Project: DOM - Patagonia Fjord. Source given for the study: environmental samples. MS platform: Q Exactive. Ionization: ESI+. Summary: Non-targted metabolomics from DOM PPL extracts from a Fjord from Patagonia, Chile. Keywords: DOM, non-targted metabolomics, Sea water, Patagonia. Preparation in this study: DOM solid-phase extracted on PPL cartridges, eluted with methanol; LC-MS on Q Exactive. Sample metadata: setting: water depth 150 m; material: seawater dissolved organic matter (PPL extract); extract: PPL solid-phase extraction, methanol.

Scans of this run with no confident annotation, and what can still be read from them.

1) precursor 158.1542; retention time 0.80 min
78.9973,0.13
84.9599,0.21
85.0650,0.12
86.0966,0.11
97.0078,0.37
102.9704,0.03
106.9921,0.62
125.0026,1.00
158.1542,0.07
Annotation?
The ion is C9H20NO+. This scan alone may not settle the call. Some main peaks are unassigned, so the spectrum may be mixed.

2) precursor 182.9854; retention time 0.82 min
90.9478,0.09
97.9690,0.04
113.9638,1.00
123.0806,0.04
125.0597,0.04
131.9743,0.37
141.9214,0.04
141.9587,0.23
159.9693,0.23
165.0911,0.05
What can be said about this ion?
Likely iron adduct ion: FeC5H7N2O2+. This scan alone may not settle the call. (p = 0.92)

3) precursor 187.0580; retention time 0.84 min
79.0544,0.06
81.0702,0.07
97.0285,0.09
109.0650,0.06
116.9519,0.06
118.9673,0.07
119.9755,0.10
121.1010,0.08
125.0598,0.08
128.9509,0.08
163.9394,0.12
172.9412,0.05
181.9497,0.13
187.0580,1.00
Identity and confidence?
Unknown.

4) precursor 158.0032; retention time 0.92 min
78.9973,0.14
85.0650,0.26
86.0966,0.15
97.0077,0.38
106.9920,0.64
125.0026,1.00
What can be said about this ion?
No confident match or formula.

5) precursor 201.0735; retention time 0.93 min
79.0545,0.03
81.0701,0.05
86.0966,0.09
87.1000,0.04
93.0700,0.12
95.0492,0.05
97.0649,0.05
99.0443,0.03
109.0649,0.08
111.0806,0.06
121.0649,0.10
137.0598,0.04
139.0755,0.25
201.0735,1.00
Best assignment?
Unknown.

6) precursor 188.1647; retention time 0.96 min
83.0494,0.11 <C5H7O+>
84.0446,0.21 <C4H6NO+>
85.0286,0.13 <C4H5O2+>
86.0966,0.41 <C5H12N+>
97.0649,0.12 <C6H9O+ (loss of C4H13NO)>
111.0442,0.16
112.1122,0.59 <C7H14N+ (loss of C3H8O2)>
115.0755,0.28 <C6H11O2+ (loss of C4H11N)>
126.0550,0.08
128.0707,0.34
130.0864,0.07 <C6H12NO2+ (loss of C4H10)>
170.0813,0.08
170.1541,0.29 <C10H20NO+ (loss of H2O)>
188.1647,1.00 <C10H22NO2+ precursor>
Best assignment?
Likely formula C10H21NO2 ([M+H]+, ion C10H22NO2+). (p = 0.90)

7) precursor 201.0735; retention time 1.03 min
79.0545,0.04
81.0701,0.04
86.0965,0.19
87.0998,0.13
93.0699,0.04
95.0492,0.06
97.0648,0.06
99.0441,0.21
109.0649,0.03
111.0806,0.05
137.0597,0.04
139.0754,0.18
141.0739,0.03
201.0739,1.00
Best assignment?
Unknown.

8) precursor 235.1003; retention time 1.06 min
85.0286,0.04 <C4H5O2+>
95.0493,0.10 <C6H7O+>
99.0442,1.00 <C5H7O2+>
113.0599,0.04
113.9638,0.04
119.0016,0.04
141.0547,0.12 <C7H9O3+ (loss of C3H10OS)>
155.0704,0.12 <C8H11O3+ (loss of C2H8OS)>
159.0654,0.27 <C7H11O4+ (loss of C3H8S)>
163.0280,0.10
173.0811,0.10 <C8H13O4+ (loss of C2H6S)>
189.0438,0.08
207.0542,0.16
235.1007,0.09 <C10H19O4S+ precursor>
Identity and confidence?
Ion formula probably C10H19O4S+. Another ion of the same compound would help confirm this. (p = 0.76)

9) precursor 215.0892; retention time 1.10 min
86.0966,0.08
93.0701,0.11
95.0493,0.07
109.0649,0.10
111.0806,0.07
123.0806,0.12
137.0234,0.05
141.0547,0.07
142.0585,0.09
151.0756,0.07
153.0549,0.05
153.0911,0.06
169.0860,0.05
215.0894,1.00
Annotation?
Fragments with one fitting formula: 141.0547 C7H9O3+.

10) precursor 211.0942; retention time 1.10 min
81.0701,0.02 <C6H9+>
93.0104,0.07
95.0494,0.02 <C6H7O+>
95.0856,0.02 <C7H11+>
99.0443,0.03 <C5H7O2+>
109.0649,0.03 <C7H9O+>
123.0806,0.03
135.0805,0.02
137.0797,0.02
147.0809,0.02
151.0758,0.04 <C9H11O2+ (loss of H5NaO2)>
153.0914,0.02 <C9H13O2+ (loss of H3NaO2)>
193.1222,0.01
211.0944,1.00 <C9H16NaO4+ precursor>
Annotation?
Ion formula probably C9H16NaO4+. This scan alone may not settle the call. (p = 0.85)

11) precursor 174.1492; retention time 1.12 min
84.0810,0.08 <C5H10N+ (loss of C4H10O2)>
86.0602,0.06 <C4H8NO+ (loss of C5H12O)>
86.0966,0.98 <C5H12N+ (loss of C4H8O2)>
98.0602,0.05
100.1122,0.11 <C6H14N+ (loss of C3H6O2)>
101.0598,0.80 <C5H9O2+ (loss of C4H11N)>
114.0551,0.10
115.0754,0.07 <C6H11O2+ (loss of C3H9N)>
132.0656,0.04
142.1227,0.03
146.0093,0.04
148.9770,0.03
156.0653,0.05
174.1490,1.00 <C9H20NO2+ precursor>
Identity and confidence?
Likely formula C9H19NO2 ([M+H]+, ion C9H20NO2+). (p = 0.86)

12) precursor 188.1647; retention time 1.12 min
83.0494,0.50 <C5H7O+>
84.0446,0.44 <C4H6NO+>
85.0286,0.10 <C4H5O2+>
86.0966,1.00 <C5H12N+>
110.0602,0.10
111.0442,0.32
112.1122,0.13 <C7H14N+ (loss of C3H8O2)>
115.0755,0.15 <C6H11O2+ (loss of C4H11N)>
122.1046,0.07
126.0550,0.23
128.0707,0.39
156.1384,0.39 <C9H18NO+ (loss of CH4O)>
170.0812,0.21
188.1646,0.58 <C10H22NO2+ precursor>
Identity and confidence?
Likely formula C10H21NO2 ([M+H]+, ion C10H22NO2+). (p = 0.86)

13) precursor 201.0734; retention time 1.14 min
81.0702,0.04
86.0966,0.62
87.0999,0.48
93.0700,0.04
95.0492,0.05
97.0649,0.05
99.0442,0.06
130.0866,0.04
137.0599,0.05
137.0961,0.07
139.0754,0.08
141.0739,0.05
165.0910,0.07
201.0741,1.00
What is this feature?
No confident match or formula.

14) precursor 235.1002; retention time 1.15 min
95.0493,0.10 <C6H7O+>
99.0442,1.00 <C5H7O2+>
141.0547,0.11 <C7H9O3+ (loss of C3H10OS)>
155.0704,0.11 <C8H11O3+ (loss of C2H8OS)>
159.0654,0.29 <C7H11O4+ (loss of C3H8S)>
173.0811,0.10 <C8H13O4+ (loss of C2H6S)>
235.1011,0.07 <C10H19O4S+ precursor>
Annotation?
Ion formula probably C10H19O4S+. Another ion of the same compound would help confirm this. (p = 0.78)

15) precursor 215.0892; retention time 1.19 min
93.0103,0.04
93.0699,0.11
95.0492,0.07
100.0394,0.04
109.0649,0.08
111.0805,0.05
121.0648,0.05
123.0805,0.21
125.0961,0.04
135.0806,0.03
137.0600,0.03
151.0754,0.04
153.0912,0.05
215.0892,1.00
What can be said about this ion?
Not annotated.

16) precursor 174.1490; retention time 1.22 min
84.0809,0.05 <C5H10N+ (loss of C4H10O2)>
85.0650,0.03
86.0602,0.04 <C4H8NO+ (loss of C5H12O)>
86.0966,1.00 <C5H12N+ (loss of C4H8O2)>
98.0601,0.03
100.1121,0.05 <C6H14N+ (loss of C3H6O2)>
101.0598,0.88 <C5H9O2+ (loss of C4H11N)>
112.0838,0.04
114.0552,0.03
128.0788,0.04
132.0655,0.03
146.0092,0.05
174.1489,0.93 <C9H20NO2+ precursor>
What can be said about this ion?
Likely formula C9H19NO2 ([M+H]+, ion C9H20NO2+). (p = 0.85)

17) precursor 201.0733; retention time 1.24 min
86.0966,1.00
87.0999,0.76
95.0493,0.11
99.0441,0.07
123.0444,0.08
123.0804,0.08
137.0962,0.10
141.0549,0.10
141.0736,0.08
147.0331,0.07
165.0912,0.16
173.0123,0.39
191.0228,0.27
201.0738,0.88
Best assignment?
Unknown.

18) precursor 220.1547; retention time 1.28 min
88.0217,0.42
88.0758,0.42 <C4H10NO+>
99.0441,0.39 <C5H7O2+>
116.0529,0.85
126.0551,0.50
126.0914,0.43 <C7H12NO+ (loss of C3H10O3)>
128.0707,1.00
132.1020,0.44 <C6H14NO2+ (loss of C4H8O2)>
167.0704,0.46
170.0813,0.81
185.0811,0.44
188.0919,0.58
188.1282,0.64 <C9H18NO3+ (loss of CH4O)>
220.1521,0.64 <C10H22NO4+ precursor>
What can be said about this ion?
Likely formula C10H21NO4 ([M+H]+, ion C10H22NO4+). (p = 0.74)

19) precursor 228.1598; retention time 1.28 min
86.0966,0.91 <C5H12N+>
111.0440,0.04
137.0597,0.04
143.0285,0.04
155.0704,0.05 <C8H11O3+ (loss of C4H11N)>
159.0234,0.06
161.0391,0.18
170.1178,0.06 <C9H16NO2+ (loss of C3H6O)>
177.0338,0.06
179.0496,0.10
205.0286,0.15
210.1490,0.05 <C12H20NO2+ (loss of H2O)>
223.0395,0.07
228.1597,1.00 <C12H22NO3+ precursor>
Identity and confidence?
Likely formula C12H21NO3 ([M+H]+, ion C12H22NO3+). (p = 0.71)

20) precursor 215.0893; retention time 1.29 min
86.0966,0.02
93.0103,0.06
93.0700,0.06 <C7H9+>
95.0493,0.05 <C6H7O+>
99.0442,0.03 <C5H7O2+>
109.0649,0.06 <C7H9O+>
111.0805,0.05 <C7H11O+>
123.0805,0.28
135.0805,0.03
137.0599,0.02 <C8H9O2+ (loss of H7NaO3)>
151.0756,0.03
153.0912,0.04
179.0707,0.02
215.0894,1.00 <C8H16NaO5+ precursor>
What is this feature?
Likely formula C8H16O5 ([M+Na]+, ion C8H16NaO5+). This scan alone may not settle the call. (p = 0.77)

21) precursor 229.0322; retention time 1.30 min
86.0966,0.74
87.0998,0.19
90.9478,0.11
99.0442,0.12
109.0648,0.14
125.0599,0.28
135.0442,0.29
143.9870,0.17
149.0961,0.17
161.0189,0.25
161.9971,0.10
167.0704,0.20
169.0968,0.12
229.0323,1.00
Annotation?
Fragments with one fitting formula: 99.0442 C5H7O2+.

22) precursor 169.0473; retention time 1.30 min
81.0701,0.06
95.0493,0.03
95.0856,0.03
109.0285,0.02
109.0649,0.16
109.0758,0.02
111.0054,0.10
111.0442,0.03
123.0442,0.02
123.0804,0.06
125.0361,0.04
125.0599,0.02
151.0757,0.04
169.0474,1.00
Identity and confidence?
Ion formula probably C6H10NaO4+.

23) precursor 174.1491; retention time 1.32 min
86.0966,0.99 <C5H12N+ (loss of C4H8O2)>
101.0598,0.97 <C5H9O2+ (loss of C4H11N)>
132.0658,0.03
146.0094,0.05
148.9773,0.04
174.1490,1.00 <C9H20NO2+ precursor>
What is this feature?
Likely formula C9H19NO2 ([M+H]+, ion C9H20NO2+). (p = 0.86)

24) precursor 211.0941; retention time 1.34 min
95.0493,0.02 <C6H7O+>
95.0857,0.02 <C7H11+>
99.0441,0.05 <C5H7O2+>
105.0699,0.02 <C8H9+>
109.0650,0.03 <C7H9O+>
123.0806,0.04
135.0804,0.03
147.0809,0.03
151.0756,0.08 <C9H11O2+ (loss of H5NaO2)>
152.0710,0.03
153.0915,0.02 <C9H13O2+ (loss of H3NaO2)>
193.0477,0.02
193.1223,0.02
211.0944,1.00 <C9H16NaO4+ precursor>
Identity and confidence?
Ion formula probably C9H16NaO4+. This scan alone may not settle the call. (p = 0.85)

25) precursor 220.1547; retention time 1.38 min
88.0217,0.38
88.0759,0.61 <C4H10NO+>
99.0442,0.38 <C5H7O2+>
111.0442,0.35 <C6H7O2+>
116.0530,0.73
126.0914,0.41 <C7H12NO+ (loss of C3H10O3)>
128.0707,0.75
132.1021,1.00 <C6H14NO2+ (loss of C4H8O2)>
167.0705,0.40
170.0813,0.60
185.0811,0.42
188.0921,0.30
188.1282,0.31 <C9H18NO3+ (loss of CH4O)>
220.1533,0.60 <C10H22NO4+ precursor>
Annotation?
Likely formula C10H21NO4 ([M+H]+, ion C10H22NO4+). (p = 0.89)

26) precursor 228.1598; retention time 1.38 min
86.0967,0.91 <C5H12N+>
109.0651,0.04
137.0600,0.04
143.0284,0.03
155.0706,0.06 <C8H11O3+ (loss of C4H11N)>
159.0237,0.05
161.0392,0.17
170.1179,0.07 <C9H16NO2+ (loss of C3H6O)>
177.0338,0.06
179.0498,0.09
205.0287,0.15
210.1487,0.04 <C12H20NO2+ (loss of H2O)>
223.0399,0.06
228.1598,1.00 <C12H22NO3+ precursor>
What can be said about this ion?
Likely formula C12H21NO3 ([M+H]+, ion C12H22NO3+). (p = 0.71)

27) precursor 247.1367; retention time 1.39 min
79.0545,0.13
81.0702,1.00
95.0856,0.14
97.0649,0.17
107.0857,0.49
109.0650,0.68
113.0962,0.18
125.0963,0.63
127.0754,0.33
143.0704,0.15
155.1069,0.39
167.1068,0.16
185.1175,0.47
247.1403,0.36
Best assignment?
Candidate ion formulas, none certain: C12H23O3S+ 0.77. Under C12H23O3S+: fragment formulas: 185.1175 C10H17O3+, 167.1068 C10H15O2+, 155.1069 C9H15O2+, 143.0704 C7H11O3+, 127.0754 C7H11O2+, 125.0963 C8H13O+, 113.0962 C7H13O+, 109.0650 C7H9O+, 107.0857 C8H11+, 97.0649 C6H9O+, 95.0856 C7H11+, 81.0702 C6H9+, 79.0545 C6H7+.

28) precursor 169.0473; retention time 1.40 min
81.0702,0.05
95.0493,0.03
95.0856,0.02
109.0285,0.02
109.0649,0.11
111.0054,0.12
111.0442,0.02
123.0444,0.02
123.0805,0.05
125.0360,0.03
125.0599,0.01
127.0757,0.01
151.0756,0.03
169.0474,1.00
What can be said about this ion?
Ion formula probably C6H10NaO4+.

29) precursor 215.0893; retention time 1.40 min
81.0700,0.02 <C6H9+>
86.0965,0.02
93.0103,0.05
93.0700,0.04 <C7H9+>
95.0493,0.05 <C6H7O+>
99.0441,0.04 <C5H7O2+>
109.0649,0.05 <C7H9O+>
111.0806,0.04 <C7H11O+>
123.0805,0.26
137.0596,0.03 <C8H9O2+ (loss of H7NaO3)>
151.0757,0.03
153.0910,0.04
179.0705,0.02
215.0895,1.00 <C8H16NaO5+ precursor>
Which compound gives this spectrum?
Likely formula C8H16O5 ([M+Na]+, ion C8H16NaO5+). This scan alone may not settle the call. (p = 0.77)
